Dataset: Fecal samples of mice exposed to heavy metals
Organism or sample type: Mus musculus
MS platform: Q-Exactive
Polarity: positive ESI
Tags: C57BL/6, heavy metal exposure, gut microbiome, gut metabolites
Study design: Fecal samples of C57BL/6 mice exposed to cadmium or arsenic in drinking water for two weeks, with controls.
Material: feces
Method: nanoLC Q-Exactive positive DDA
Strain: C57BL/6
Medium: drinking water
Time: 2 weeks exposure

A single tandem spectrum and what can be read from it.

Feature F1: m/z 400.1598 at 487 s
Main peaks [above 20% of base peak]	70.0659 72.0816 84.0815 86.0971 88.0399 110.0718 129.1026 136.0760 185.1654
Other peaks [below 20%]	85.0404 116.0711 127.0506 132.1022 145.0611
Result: Small ions: 145.0611 C5H9N2O3+, 127.0506 C5H7N2O2+, 116.0711 C5H10NO2+, 110.0718 C5H8N3+, 88.0399 C3H6NO2+, 86.0971 C5H12N+, 85.0404 C3H5N2O+, 84.0815 C5H10N+, 72.0816 C4H10N+, 70.0659 C4H8N+. Often a marker: 110.0718 (histidine immonium), 86.0971 (leucine or isoleucine immonium), 84.0815 (lysine or pipecolate immonium); isomers are possible. No confident formula. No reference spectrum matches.
